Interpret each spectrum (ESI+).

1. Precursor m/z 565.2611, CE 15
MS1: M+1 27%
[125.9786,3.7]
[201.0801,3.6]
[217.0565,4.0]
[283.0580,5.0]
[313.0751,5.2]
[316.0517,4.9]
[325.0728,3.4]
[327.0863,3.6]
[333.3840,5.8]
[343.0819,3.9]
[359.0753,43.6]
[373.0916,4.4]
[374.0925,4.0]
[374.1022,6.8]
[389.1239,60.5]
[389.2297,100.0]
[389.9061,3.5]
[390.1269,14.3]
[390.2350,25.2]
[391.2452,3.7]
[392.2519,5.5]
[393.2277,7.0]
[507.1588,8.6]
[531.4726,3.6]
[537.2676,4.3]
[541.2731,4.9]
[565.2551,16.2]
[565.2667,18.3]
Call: Tentative composition C27H42NaO11+. A better scan would help confirm this. Retention time: 6.0 min.
Peaks:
- 217.0565 C5H13O9+
- 389.1239 C18H22NaO8+
- 389.2297 C21H34NaO5+
- 537.2676 C26H42NaO10+ loss of CO
- 565.2667 precursor

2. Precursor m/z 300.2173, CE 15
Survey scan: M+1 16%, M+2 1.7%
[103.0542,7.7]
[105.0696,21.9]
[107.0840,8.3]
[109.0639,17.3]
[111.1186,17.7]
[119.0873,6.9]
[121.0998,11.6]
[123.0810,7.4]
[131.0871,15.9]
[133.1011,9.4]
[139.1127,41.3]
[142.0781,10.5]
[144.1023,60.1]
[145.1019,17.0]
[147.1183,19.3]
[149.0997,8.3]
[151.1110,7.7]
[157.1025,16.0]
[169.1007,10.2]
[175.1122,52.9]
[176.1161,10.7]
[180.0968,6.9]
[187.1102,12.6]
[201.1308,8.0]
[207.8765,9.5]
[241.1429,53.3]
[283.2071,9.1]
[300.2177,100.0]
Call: Tentative composition C16H30NO4+. A better scan would help confirm this. Retention time: 6.3 min.
Peaks:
- 103.0542 C8H7+
- 105.0696 C8H9+
- 109.0639 C7H9O+
- 123.0810 C8H11O+
- 131.0871 C10H11+
- 133.1011 C10H13+
- 139.1127 C9H15O+
- 144.1023 C7H14NO2+
- 145.1019 C11H13+
- 147.1183 C11H15+
- 151.1110 C10H15O+
- 157.1025 C12H13+
- 169.1007 C13H13+
- 241.1429 C13H21O4+ loss of C3H9N
- 300.2177 precursor

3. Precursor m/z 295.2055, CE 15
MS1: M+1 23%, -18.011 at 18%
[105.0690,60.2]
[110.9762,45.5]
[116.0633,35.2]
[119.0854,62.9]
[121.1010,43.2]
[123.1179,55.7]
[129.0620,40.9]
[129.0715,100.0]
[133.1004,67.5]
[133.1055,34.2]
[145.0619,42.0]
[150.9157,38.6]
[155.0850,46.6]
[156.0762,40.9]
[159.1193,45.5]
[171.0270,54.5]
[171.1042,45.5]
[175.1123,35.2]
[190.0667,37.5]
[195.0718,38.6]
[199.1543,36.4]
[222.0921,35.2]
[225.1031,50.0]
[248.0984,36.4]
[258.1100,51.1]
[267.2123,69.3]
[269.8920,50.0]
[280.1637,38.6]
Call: Tentative composition C21H27O+. Some main peaks are unassigned, so the spectrum may be mixed. Retention time: 6.1 min.

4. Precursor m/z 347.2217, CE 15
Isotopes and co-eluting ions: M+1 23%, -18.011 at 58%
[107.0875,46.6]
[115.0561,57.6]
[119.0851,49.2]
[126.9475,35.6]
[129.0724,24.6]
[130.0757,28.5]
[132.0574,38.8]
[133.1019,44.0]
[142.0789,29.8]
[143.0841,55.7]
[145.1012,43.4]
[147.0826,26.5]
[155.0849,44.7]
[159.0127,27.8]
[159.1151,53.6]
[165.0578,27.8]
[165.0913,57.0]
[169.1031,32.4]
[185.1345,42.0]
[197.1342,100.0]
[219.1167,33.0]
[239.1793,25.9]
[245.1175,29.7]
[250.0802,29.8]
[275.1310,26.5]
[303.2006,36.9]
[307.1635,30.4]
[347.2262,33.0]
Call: Composition C21H31O4+; not identified further. Some main peaks are unassigned, so the spectrum may be mixed. Retention time: 6.4 min.

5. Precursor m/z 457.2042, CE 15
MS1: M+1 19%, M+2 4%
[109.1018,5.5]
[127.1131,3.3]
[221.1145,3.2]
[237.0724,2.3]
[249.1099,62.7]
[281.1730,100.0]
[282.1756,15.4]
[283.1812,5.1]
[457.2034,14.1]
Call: Likely metal adduct ion. Retention time: 6.3 min.

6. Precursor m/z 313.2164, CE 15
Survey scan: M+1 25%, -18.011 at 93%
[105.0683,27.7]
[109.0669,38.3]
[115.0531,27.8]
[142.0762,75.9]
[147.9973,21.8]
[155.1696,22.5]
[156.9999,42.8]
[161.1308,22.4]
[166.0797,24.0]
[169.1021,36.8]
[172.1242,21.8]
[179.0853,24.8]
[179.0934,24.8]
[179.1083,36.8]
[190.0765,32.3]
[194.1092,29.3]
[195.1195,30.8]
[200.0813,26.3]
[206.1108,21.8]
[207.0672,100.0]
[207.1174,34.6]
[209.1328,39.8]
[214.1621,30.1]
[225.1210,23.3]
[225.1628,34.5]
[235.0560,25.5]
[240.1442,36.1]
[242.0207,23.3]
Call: Tentative composition C21H29O2+. Some main peaks are unassigned, so the spectrum may be mixed. Retention time: 6.1 min.

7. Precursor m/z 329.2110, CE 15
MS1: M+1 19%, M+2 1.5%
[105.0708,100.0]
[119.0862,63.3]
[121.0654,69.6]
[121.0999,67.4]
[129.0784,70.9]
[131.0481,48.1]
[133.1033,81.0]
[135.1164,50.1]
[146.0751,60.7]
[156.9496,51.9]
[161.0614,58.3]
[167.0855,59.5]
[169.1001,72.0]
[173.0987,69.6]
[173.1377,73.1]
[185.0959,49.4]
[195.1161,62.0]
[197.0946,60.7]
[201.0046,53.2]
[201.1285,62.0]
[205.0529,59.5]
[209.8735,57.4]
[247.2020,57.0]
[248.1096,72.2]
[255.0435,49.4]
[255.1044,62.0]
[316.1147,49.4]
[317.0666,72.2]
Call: Tentative composition C21H29O3+. Some main peaks are unassigned, so the spectrum may be mixed. Retention time: 6.4 min.

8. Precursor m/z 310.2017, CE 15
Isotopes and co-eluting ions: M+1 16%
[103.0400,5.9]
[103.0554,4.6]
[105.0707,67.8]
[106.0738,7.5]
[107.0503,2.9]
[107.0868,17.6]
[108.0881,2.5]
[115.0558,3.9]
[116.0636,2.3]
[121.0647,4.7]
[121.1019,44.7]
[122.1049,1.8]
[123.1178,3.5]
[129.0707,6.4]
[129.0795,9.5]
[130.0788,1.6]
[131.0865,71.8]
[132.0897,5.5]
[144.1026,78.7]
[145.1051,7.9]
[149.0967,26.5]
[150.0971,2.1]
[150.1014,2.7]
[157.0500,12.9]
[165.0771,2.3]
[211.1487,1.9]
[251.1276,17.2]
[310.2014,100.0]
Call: Tentatively the lipid CAR 10:3 (C17H27NO4, [M+H]+). Retention time: 6.2 min.
Peaks:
- 103.0400 C4H7O3+
- 103.0554 C8H7+
- 105.0707 C8H9+
- 107.0868 C8H11+
- 115.0558 C9H7+
- 121.0647 C8H9O+
- 121.1019 C9H13+
- 123.1178 C9H15+
- 129.0707 C10H9+
- 131.0865 C10H11+
- 144.1026 C7H14NO2+
- 149.0967 C10H13O+
- 157.0500 C7H9O4+
- 251.1276 C14H19O4+ loss of C3H9N
- 310.2014 precursor

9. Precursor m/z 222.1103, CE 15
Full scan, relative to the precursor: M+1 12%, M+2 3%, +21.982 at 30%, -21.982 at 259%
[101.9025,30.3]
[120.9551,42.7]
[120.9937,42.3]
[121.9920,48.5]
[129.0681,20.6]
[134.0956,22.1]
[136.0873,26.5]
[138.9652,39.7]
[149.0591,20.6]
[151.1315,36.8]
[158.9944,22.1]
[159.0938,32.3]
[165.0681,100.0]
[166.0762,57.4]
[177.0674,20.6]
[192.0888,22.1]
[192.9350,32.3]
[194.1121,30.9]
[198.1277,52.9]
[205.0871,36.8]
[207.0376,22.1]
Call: Tentative composition C10H17NNaO3+. Another ion of the same compound would help confirm this. Some main peaks are unassigned, so the spectrum may be mixed. Retention time: 5.9 min.

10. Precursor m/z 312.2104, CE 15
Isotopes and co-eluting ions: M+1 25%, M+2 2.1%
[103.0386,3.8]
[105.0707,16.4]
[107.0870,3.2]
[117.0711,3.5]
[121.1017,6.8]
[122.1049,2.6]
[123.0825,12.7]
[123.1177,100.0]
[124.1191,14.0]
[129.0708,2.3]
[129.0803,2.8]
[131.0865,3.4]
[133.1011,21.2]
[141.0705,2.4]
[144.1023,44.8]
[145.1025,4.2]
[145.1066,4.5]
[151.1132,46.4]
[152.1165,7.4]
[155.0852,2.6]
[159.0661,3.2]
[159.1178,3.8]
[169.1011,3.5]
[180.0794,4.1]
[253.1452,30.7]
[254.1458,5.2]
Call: By mass alone: 151.1132 C10H15O+, 133.1011 C10H13+, 123.1177 C9H15+, 121.1017 C9H13+, 105.0707 C8H9+. Formula: undetermined. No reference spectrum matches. Retention time: 6.3 min.

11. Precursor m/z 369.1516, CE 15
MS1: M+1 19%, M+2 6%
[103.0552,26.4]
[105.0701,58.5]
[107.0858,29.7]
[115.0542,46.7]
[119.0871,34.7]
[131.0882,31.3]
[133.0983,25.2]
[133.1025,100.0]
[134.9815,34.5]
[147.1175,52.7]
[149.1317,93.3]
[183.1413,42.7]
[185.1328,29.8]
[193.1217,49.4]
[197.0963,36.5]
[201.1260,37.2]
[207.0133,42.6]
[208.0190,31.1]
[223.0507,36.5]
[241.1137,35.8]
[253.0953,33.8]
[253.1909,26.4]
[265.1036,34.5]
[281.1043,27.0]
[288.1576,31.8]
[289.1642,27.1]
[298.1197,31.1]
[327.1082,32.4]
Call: Tentative composition C16H26NaO8+. This spectrum alone may not be enough to confirm it. Retention time: 6.0 min.
Peaks:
- 103.0552 C8H7+
- 105.0701 C8H9+
- 107.0858 C8H11+
- 115.0542 C9H7+
- 133.1025 C10H13+
- 147.1175 C11H15+
- 149.1317 C11H17+
- 185.1328 C14H17+
- 197.0963 C14H13O+
- 207.0133 C6H7O8+
- 265.1036 C12H18NaO5+
- 281.1043 C14H17O6+ loss of C2H9NaO2
- 327.1082 C13H20NaO8+ loss of C3H6

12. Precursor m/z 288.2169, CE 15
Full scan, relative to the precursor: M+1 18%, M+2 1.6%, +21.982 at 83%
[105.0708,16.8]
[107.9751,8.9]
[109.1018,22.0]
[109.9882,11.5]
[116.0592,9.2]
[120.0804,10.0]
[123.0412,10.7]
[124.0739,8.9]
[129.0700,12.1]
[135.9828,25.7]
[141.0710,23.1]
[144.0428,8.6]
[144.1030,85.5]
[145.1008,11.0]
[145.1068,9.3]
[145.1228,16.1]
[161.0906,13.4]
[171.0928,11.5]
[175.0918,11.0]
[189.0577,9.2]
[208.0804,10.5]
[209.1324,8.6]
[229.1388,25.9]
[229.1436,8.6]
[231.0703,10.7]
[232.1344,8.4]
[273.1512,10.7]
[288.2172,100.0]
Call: Tentative composition C15H30NO4+. Retention time: 6.1 min.
Peaks:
- 105.0708 C8H9+
- 109.1018 C8H13+
- 120.0804 C8H10N+
- 129.0700 C10H9+
- 141.0710 C11H9+
- 144.1030 C7H14NO2+
- 145.1008 C11H13+
- 145.1228 C8H17O2+
- 229.1436 C12H21O4+ loss of C3H9N
- 288.2172 precursor

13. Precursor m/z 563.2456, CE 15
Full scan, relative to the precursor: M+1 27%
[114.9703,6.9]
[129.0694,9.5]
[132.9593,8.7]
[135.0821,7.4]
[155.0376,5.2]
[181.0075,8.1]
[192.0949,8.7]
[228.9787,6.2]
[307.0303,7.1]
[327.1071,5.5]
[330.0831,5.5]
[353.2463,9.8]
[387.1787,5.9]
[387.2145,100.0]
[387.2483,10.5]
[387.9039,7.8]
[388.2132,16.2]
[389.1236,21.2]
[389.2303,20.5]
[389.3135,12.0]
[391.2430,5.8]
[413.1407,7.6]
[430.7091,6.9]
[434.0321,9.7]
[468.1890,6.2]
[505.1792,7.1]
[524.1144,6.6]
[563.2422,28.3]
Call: Ion C27H40NaO11+, likely [M+Na]+ of C27H40O11; structure open. A better scan would help confirm this. Retention time: 6.4 min.
Structure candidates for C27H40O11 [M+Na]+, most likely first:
- Tetrahydroaldosterone-3-glucuronide, CC12CCC(OC3OC(C(=O)O)C(O)C(O)C3O)CC1CCC1C2C2CC3(C(O)O2)C(C(=O)CO)CCC13: 0.15
- CC12CCC(O)CC1CCC1C2C(=O)CC2(C)C1CCC2(O)C(=O)COC1OC(C(=O)O)C(O)C(O)C1O: 0.11
- other: 0.74
Peaks:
- 129.0694 C10H9+
- 228.9787 C2H6NaO11+
- 307.0303 C10H11O11+
- 387.2145 C21H32NaO5+
- 387.2483 C22H36NaO4+
- 389.1236 C18H22NaO8+
- 391.2430 C21H36NaO5+
- 413.1407 C17H26NaO10+
- 563.2422 precursor

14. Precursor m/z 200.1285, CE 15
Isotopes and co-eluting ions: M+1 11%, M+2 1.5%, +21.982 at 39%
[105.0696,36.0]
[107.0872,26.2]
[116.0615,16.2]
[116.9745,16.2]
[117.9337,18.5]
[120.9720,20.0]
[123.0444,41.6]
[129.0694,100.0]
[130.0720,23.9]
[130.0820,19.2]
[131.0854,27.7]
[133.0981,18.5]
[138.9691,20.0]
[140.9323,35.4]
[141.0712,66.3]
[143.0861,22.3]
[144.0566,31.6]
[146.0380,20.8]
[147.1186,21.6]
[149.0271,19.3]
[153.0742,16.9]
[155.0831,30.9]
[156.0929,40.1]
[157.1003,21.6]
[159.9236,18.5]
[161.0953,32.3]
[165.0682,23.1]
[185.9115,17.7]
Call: Tentative composition C10H18NO3+. Some main peaks are unassigned, so the spectrum may be mixed. Retention time: 5.9 min.

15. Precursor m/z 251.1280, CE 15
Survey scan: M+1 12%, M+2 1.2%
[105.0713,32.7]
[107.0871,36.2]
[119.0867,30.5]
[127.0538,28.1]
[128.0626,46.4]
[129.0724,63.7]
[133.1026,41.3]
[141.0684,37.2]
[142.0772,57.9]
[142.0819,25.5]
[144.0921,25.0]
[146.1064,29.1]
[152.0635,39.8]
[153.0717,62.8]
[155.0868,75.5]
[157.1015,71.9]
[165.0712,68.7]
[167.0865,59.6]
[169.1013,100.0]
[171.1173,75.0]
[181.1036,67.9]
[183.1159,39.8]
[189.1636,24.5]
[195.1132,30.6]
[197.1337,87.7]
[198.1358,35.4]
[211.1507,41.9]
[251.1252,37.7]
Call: Tentative composition C14H19O4+. A better scan would help confirm this. Retention time: 6.4 min.
Peaks:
- 105.0713 C8H9+
- 119.0867 C9H11+
- 127.0538 C10H7+
- 133.1026 C10H13+
- 155.0868 C12H11+ loss of C2H8O4
- 157.1015 C12H13+ loss of C2H6O4
- 165.0712 C13H9+ loss of CH10O4
- 167.0865 C13H11+ loss of CH8O4
- 169.1013 C13H13+ loss of CH6O4
- 171.1173 C13H15+ loss of CH4O4
- 251.1252 precursor

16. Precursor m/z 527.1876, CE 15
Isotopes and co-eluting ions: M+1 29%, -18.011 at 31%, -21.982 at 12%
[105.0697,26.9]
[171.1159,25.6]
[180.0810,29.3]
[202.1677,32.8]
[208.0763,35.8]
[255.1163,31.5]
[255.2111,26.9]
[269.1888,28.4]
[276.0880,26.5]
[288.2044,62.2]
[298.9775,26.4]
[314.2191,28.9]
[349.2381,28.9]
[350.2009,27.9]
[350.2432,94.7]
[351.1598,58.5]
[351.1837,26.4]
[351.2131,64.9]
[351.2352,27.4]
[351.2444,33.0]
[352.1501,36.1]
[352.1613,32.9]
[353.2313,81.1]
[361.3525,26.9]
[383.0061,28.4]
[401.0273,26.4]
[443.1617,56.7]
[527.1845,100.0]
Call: Tentative composition C26H32NaO10+. A better scan would help confirm this. Retention time: 6.1 min.

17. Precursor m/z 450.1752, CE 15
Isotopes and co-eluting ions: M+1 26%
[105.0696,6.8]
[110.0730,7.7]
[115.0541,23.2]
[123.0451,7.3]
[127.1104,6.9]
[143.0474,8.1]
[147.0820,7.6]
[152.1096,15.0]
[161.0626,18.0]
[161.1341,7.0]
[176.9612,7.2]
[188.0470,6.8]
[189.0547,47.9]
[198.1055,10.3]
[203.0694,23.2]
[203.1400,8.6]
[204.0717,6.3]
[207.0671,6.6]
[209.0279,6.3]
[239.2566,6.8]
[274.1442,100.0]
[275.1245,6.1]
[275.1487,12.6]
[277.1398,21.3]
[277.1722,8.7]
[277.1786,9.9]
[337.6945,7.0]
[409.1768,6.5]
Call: Tentative composition C22H28NO9+. Retention time: 6.0 min.
Structure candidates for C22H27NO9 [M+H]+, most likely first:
- O=C(O)C1OC(Oc2cc(C=CC=CC(=O)N3CCCCC3)ccc2O)C(O)C(O)C1O: 0.09
- CN1CCC23C=CC(O)CC2Oc2c(OC4OC(C(=O)O)C(O)C(O)C4O)ccc(c23)C1: 0.03
- other: 0.88
Peaks:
- 105.0696 C8H9+
- 115.0541 C9H7+
- 123.0451 C7H7O2+
- 147.0820 C10H11O+
- 189.0547 C11H9O3+
- 203.0694 C12H11O3+
- 207.0671 C11H11O4+
- 209.0279 C6H9O8+
- 274.1442 C16H20NO3+
- 277.1786 C17H25O3+

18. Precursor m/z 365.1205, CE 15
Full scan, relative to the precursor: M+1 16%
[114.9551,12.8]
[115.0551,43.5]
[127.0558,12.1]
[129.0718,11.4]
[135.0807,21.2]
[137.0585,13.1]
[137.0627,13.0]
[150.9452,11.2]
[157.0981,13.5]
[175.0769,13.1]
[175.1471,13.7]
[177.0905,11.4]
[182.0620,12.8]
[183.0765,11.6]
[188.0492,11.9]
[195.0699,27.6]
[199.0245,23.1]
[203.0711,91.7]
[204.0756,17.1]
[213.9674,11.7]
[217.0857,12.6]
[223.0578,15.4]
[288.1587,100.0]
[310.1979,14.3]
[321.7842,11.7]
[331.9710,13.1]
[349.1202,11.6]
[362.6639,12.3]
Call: By mass alone: 115.0551 C9H7+. Formula: undetermined. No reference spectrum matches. Retention time: 6.4 min.

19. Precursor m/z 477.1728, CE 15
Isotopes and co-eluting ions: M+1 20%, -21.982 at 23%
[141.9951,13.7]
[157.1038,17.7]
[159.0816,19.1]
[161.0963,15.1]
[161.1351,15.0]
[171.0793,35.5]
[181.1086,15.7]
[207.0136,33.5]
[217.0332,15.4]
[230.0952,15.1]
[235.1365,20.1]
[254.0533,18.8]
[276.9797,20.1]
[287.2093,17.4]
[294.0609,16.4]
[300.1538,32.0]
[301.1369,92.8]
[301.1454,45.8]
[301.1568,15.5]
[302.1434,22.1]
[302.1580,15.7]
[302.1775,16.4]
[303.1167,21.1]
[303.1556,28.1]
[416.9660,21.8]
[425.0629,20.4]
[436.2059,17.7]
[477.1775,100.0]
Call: Tentative composition C22H30NaO10+. A better scan would help confirm this. Retention time: 6.1 min.

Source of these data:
Mass spectrometer: Waters SYNAPT G2-S
